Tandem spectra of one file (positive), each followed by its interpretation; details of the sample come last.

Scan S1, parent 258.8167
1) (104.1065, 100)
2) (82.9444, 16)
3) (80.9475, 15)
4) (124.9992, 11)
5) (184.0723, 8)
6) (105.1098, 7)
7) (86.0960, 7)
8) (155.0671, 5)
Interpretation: Unassigned. Observed at 38 s.

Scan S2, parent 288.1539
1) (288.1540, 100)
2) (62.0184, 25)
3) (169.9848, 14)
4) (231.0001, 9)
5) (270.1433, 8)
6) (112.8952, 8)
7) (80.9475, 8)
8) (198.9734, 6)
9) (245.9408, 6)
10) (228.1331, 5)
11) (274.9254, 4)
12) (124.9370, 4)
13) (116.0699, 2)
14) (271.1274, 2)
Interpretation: Precursor loses H2O to 270.1433, C2H4O2 to 228.1331. Fragments with one fitting formula: 116.0699 C5H10NO2+. Observed at 37 s.

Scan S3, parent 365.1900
1) (365.1918, 100) [C15H29N2O8+ (precursor)]
2) (334.1480, 36) [C14H24NO8+ (CH5N lost)]
3) (347.1820, 22)
4) (58.0651, 15) [C3H8N+]
5) (169.0484, 12) [C8H9O4+]
6) (153.1015, 10) [C8H13N2O+]
7) (187.0569, 9)
8) (115.0383, 9) [C5H7O3+]
9) (347.1429, 8)
10) (329.1340, 7)
11) (84.0439, 7) [C4H6NO+]
12) (329.1713, 7)
13) (60.0444, 6) [C2H6NO+]
14) (238.1061, 6) [C12H16NO4+]
Interpretation: C15H29N2O8+; most likely C15H28N2O8 as [M+H]+. No structure assigned. Observed at 57 s.

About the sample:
Listed for the study as a whole: environmental samples, Synechococcus
MS platform: Q Exactive Plus
Preparation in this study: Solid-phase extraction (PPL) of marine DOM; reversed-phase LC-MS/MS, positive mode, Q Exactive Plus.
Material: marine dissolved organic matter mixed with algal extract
Method: positive mode MS2, Q Exactive Plus
Dataset: DOM Inter-Laboratory-LCMS-2021-Lab030
Tags: DOM, Interlab study
